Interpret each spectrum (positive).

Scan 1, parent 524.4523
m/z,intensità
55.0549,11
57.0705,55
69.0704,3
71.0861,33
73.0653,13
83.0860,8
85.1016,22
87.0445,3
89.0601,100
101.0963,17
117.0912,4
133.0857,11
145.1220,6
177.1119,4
Small ions: 101.0963 C6H13O+, 89.0601 C4H9O2+, 85.1016 C6H13+, 83.0860 C6H11+, 73.0653 C4H9O+, 71.0861 C5H11+, 57.0705 C4H9+, 55.0549 C4H7+. Possible markers: 89.0601 (polyethylene glycol unit). No confident formula. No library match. Elutes at 8.0 min.

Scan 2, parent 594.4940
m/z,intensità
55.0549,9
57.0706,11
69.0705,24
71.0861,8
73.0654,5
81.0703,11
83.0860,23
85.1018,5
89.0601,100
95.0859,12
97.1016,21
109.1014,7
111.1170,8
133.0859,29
Small ions: 111.1170 C8H15+, 109.1014 C8H13+, 97.1016 C7H13+, 95.0859 C7H11+, 89.0601 C4H9O2+, 85.1018 C6H13+, 83.0860 C6H11+, 81.0703 C6H9+, 73.0654 C4H9O+, 71.0861 C5H11+, 69.0705 C5H9+, 57.0706 C4H9+, 55.0549 C4H7+. Possible markers: 89.0601 (polyethylene glycol unit). No confident formula. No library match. Elutes at 8.2 min.

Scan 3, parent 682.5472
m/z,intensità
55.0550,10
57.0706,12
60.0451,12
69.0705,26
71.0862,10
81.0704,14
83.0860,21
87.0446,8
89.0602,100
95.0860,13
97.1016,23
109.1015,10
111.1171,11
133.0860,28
Small ions: 133.0860 C6H13O3+, 111.1171 C8H15+, 109.1015 C8H13+, 97.1016 C7H13+, 95.0860 C7H11+, 89.0602 C4H9O2+, 87.0446 C4H7O2+, 83.0860 C6H11+, 81.0704 C6H9+, 71.0862 C5H11+, 69.0705 C5H9+, 60.0451 C2H6NO+, 57.0706 C4H9+, 55.0550 C4H7+. Possible markers: 133.0860 (polyethylene glycol unit), 89.0602 (polyethylene glycol unit). No confident formula. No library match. Elutes at 8.2 min.

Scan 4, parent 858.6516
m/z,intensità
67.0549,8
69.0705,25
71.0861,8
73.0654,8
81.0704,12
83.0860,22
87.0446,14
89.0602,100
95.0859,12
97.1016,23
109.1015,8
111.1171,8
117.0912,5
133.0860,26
Small ions: 133.0860 C6H13O3+, 111.1171 C8H15+, 109.1015 C8H13+, 97.1016 C7H13+, 95.0859 C7H11+, 89.0602 C4H9O2+, 87.0446 C4H7O2+, 83.0860 C6H11+, 81.0704 C6H9+, 73.0654 C4H9O+, 71.0861 C5H11+, 69.0705 C5H9+, 67.0549 C5H7+. Possible markers: 133.0860 (polyethylene glycol unit), 89.0602 (polyethylene glycol unit). No confident formula. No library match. Elutes at 8.1 min.

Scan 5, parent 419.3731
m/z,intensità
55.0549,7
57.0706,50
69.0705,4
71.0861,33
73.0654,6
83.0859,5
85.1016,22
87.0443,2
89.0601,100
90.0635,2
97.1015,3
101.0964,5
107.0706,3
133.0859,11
Small ions: 101.0964 C6H13O+, 89.0601 C4H9O2+, 85.1016 C6H13+, 73.0654 C4H9O+, 71.0861 C5H11+, 57.0706 C4H9+, 55.0549 C4H7+. Possible markers: 89.0601 (polyethylene glycol unit). No confident formula. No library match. Elutes at 8.2 min.

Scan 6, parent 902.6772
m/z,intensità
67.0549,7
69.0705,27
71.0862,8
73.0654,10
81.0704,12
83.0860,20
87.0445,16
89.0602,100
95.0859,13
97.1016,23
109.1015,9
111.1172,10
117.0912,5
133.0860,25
Small ions: 117.0912 C6H13O2+, 111.1172 C8H15+, 109.1015 C8H13+, 97.1016 C7H13+, 95.0859 C7H11+, 89.0602 C4H9O2+, 87.0445 C4H7O2+, 83.0860 C6H11+, 81.0704 C6H9+, 73.0654 C4H9O+, 71.0862 C5H11+, 69.0705 C5H9+, 67.0549 C5H7+. Possible markers: 89.0602 (polyethylene glycol unit). No confident formula. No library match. Elutes at 8.1 min.

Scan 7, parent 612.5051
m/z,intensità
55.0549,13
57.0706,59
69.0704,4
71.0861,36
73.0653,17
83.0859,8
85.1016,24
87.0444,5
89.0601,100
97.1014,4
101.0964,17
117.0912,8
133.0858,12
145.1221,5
Small ions: 117.0912 C6H13O2+, 101.0964 C6H13O+, 89.0601 C4H9O2+, 85.1016 C6H13+, 83.0859 C6H11+, 73.0653 C4H9O+, 71.0861 C5H11+, 57.0706 C4H9+, 55.0549 C4H7+. Possible markers: 89.0601 (polyethylene glycol unit). No confident formula. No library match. Elutes at 7.9 min.

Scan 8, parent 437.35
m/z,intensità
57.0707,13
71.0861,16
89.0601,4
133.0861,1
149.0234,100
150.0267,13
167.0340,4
Small ions: 71.0861 C5H11+, 57.0707 C4H9+. No confident formula. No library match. Elutes at 8.3 min.

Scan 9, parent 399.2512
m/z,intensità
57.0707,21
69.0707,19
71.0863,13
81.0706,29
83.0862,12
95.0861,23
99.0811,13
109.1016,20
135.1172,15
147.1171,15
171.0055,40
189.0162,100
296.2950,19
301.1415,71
Small ions: 147.1171 C11H15+, 135.1172 C10H15+, 109.1016 C8H13+, 99.0811 C6H11O+, 95.0861 C7H11+, 83.0862 C6H11+, 81.0706 C6H9+, 71.0863 C5H11+, 69.0707 C5H9+, 57.0707 C4H9+. No confident formula. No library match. Elutes at 8.1 min.

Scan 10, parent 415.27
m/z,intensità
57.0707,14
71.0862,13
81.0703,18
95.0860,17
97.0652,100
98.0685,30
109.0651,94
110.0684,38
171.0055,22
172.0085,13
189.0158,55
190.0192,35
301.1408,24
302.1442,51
Small ions: 109.0651 C7H9O+, 97.0652 C6H9O+, 95.0860 C7H11+, 81.0703 C6H9+, 71.0862 C5H11+, 57.0707 C4H9+. No confident formula. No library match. Elutes at 8.2 min.

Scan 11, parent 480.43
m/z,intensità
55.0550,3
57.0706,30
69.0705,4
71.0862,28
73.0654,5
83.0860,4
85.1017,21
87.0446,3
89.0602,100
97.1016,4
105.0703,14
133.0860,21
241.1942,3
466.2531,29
Small ions: 133.0860 C6H13O3+, 105.0703 C8H9+, 89.0602 C4H9O2+, 85.1017 C6H13+, 73.0654 C4H9O+, 71.0862 C5H11+, 57.0706 C4H9+. Possible markers: 133.0860 (polyethylene glycol unit), 89.0602 (polyethylene glycol unit). No confident formula. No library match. Elutes at 8.2 min.

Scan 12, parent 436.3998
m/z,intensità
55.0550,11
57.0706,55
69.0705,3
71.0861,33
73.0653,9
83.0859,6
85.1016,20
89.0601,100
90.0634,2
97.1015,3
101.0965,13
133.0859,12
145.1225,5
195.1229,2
Small ions: 101.0965 C6H13O+, 89.0601 C4H9O2+, 85.1016 C6H13+, 83.0859 C6H11+, 73.0653 C4H9O+, 71.0861 C5H11+, 57.0706 C4H9+, 55.0550 C4H7+. Possible markers: 89.0601 (polyethylene glycol unit). No confident formula. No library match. Elutes at 8.2 min.

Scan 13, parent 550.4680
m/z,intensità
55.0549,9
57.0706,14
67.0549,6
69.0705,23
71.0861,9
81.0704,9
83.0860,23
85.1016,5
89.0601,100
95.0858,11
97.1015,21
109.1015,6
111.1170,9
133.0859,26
Small ions: 111.1170 C8H15+, 109.1015 C8H13+, 97.1015 C7H13+, 95.0858 C7H11+, 89.0601 C4H9O2+, 83.0860 C6H11+, 81.0704 C6H9+, 71.0861 C5H11+, 69.0705 C5H9+, 67.0549 C5H7+, 57.0706 C4H9+, 55.0549 C4H7+. Possible markers: 89.0601 (polyethylene glycol unit). No confident formula. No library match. Elutes at 8.2 min.

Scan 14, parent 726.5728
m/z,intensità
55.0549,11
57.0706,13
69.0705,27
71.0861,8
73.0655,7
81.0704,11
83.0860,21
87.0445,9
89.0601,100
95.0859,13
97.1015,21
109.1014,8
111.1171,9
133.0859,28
Small ions: 111.1171 C8H15+, 109.1014 C8H13+, 97.1015 C7H13+, 95.0859 C7H11+, 89.0601 C4H9O2+, 87.0445 C4H7O2+, 83.0860 C6H11+, 81.0704 C6H9+, 73.0655 C4H9O+, 71.0861 C5H11+, 69.0705 C5H9+, 57.0706 C4H9+, 55.0549 C4H7+. Possible markers: 89.0601 (polyethylene glycol unit). No confident formula. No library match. Elutes at 8.2 min.

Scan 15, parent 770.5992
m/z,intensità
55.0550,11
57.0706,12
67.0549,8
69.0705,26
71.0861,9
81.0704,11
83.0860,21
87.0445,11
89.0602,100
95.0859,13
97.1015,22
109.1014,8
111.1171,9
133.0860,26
Small ions: 111.1171 C8H15+, 109.1014 C8H13+, 97.1015 C7H13+, 95.0859 C7H11+, 89.0602 C4H9O2+, 87.0445 C4H7O2+, 83.0860 C6H11+, 81.0704 C6H9+, 71.0861 C5H11+, 69.0705 C5H9+, 67.0549 C5H7+, 57.0706 C4H9+, 55.0550 C4H7+. Possible markers: 89.0602 (polyethylene glycol unit). No confident formula. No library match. Elutes at 8.2 min.

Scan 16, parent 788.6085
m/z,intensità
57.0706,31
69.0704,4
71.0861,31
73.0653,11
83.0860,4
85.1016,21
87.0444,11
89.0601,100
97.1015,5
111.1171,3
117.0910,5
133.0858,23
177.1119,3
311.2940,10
Small ions: 97.1015 C7H13+, 89.0601 C4H9O2+, 87.0444 C4H7O2+, 85.1016 C6H13+, 73.0653 C4H9O+, 71.0861 C5H11+, 57.0706 C4H9+. Possible markers: 89.0601 (polyethylene glycol unit). No confident formula. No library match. Elutes at 8.1 min.

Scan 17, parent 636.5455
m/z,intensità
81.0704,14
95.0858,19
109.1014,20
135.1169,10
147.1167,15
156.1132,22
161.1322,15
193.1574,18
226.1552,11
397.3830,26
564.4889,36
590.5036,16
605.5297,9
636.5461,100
Small ions: 161.1322 C12H17+, 156.1132 C7H14N3O+, 147.1167 C11H15+, 135.1169 C10H15+, 109.1014 C8H13+, 95.0858 C7H11+, 81.0704 C6H9+. No confident formula. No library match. Elutes at 7.8 min.

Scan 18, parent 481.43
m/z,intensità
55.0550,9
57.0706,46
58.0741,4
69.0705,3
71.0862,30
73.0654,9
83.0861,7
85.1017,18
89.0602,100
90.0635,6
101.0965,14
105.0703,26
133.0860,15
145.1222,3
Small ions: 133.0860 C6H13O3+, 105.0703 C8H9+, 101.0965 C6H13O+, 89.0602 C4H9O2+, 85.1017 C6H13+, 83.0861 C6H11+, 73.0654 C4H9O+, 71.0862 C5H11+, 57.0706 C4H9+, 55.0550 C4H7+. Possible markers: 89.0602 (polyethylene glycol unit). No confident formula. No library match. Elutes at 8.1 min.

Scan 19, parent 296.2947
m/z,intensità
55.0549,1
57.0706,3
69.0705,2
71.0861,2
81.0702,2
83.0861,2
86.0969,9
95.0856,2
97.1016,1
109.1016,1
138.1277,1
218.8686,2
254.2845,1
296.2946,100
Small ions: 138.1277 C9H16N+, 109.1016 C8H13+, 97.1016 C7H13+, 95.0856 C7H11+, 86.0969 C5H12N+, 83.0861 C6H11+, 81.0702 C6H9+, 71.0861 C5H11+, 69.0705 C5H9+, 57.0706 C4H9+, 55.0549 C4H7+. Possible markers: 86.0969 (leucine or isoleucine immonium). No confident formula. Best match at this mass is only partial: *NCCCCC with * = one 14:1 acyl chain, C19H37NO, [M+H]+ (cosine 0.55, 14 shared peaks). Elutes at 7.8 min.

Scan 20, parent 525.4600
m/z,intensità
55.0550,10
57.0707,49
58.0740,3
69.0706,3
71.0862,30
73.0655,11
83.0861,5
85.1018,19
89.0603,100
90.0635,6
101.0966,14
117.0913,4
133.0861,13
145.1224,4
Small ions: 133.0861 C6H13O3+, 101.0966 C6H13O+, 89.0603 C4H9O2+, 85.1018 C6H13+, 83.0861 C6H11+, 73.0655 C4H9O+, 71.0862 C5H11+, 57.0707 C4H9+, 55.0550 C4H7+. Possible markers: 89.0603 (polyethylene glycol unit). No confident formula. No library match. Elutes at 8.1 min.

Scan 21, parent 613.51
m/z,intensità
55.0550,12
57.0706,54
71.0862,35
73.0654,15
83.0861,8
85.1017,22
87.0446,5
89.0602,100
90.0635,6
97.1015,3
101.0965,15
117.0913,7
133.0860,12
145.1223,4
Ion formula probably C32H70NO9+. What was isolated is the M+1 isotope of that ion. Elutes at 8.0 min.

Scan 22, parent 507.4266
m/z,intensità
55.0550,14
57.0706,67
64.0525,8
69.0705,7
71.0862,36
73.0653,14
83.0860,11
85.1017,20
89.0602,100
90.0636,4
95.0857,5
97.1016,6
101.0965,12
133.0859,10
Small ions: 101.0965 C6H13O+, 97.1016 C7H13+, 89.0602 C4H9O2+, 85.1017 C6H13+, 83.0860 C6H11+, 73.0653 C4H9O+, 71.0862 C5H11+, 69.0705 C5H9+, 57.0706 C4H9+, 55.0550 C4H7+. Possible markers: 89.0602 (polyethylene glycol unit). No confident formula. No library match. Elutes at 8.1 min.

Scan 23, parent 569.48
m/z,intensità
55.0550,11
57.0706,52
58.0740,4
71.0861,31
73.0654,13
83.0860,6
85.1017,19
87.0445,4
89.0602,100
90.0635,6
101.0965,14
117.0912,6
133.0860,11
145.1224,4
Ion C30H66NO8+, likely [M+NH4]+ of C30H62O8; structure open. Class: Organooxygen compounds. What was isolated is the M+1 isotope of that ion. Elutes at 8.0 min.

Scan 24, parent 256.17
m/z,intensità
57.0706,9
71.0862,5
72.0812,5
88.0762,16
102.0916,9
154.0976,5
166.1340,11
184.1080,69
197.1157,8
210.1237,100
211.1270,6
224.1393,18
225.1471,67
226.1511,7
Small ions: 57.0706 C4H9+. No confident formula. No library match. Elutes at 7.9 min.

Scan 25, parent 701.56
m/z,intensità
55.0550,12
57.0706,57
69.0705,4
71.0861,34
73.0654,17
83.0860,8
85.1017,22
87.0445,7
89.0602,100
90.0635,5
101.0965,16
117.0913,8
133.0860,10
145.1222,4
Ion C36H78NO11+, likely [M+NH4]+ of C36H74O11; structure open. Class: Organooxygen compounds. What was isolated is the M+1 isotope of that ion. Elutes at 7.9 min.

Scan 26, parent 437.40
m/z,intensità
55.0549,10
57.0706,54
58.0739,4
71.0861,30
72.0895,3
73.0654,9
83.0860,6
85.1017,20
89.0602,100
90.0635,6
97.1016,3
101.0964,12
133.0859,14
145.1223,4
Small ions: 101.0964 C6H13O+, 89.0602 C4H9O2+, 85.1017 C6H13+, 83.0860 C6H11+, 73.0654 C4H9O+, 71.0861 C5H11+, 57.0706 C4H9+, 55.0549 C4H7+. Possible markers: 89.0602 (polyethylene glycol unit). No confident formula. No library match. Elutes at 8.2 min.

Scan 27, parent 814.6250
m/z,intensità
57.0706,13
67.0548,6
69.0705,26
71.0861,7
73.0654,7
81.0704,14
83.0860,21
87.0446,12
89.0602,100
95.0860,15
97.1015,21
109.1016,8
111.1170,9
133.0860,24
Small ions: 133.0860 C6H13O3+, 111.1170 C8H15+, 109.1016 C8H13+, 97.1015 C7H13+, 95.0860 C7H11+, 89.0602 C4H9O2+, 87.0446 C4H7O2+, 83.0860 C6H11+, 81.0704 C6H9+, 73.0654 C4H9O+, 71.0861 C5H11+, 69.0705 C5H9+, 67.0548 C5H7+, 57.0706 C4H9+. Possible markers: 133.0860 (polyethylene glycol unit), 89.0602 (polyethylene glycol unit). No confident formula. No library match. Elutes at 8.2 min.

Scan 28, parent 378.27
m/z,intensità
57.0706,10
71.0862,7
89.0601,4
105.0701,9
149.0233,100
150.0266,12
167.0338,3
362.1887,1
Small ions: 105.0701 C8H9+, 71.0862 C5H11+, 57.0706 C4H9+. No confident formula. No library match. Elutes at 8.1 min.

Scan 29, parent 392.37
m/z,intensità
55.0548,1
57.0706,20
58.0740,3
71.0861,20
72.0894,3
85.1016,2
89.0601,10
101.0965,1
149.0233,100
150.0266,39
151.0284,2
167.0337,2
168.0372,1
Small ions: 89.0601 C4H9O2+, 71.0861 C5H11+, 57.0706 C4H9+. No confident formula. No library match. Elutes at 8.2 min.

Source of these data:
Species: Euphorbiaceae
Acquired on: Q-Exactive Plus
Study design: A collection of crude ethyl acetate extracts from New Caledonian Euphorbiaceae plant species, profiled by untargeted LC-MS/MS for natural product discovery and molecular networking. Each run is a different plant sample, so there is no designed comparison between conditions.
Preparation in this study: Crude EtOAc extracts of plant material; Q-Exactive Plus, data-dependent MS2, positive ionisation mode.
Method: Q-Exactive Plus, ddMS2, positive mode
Setting: New Caledonia
Material: plant crude extract
Extract: ethyl acetate
Data set: New Caledonian Euphorbiaceae part1
Repository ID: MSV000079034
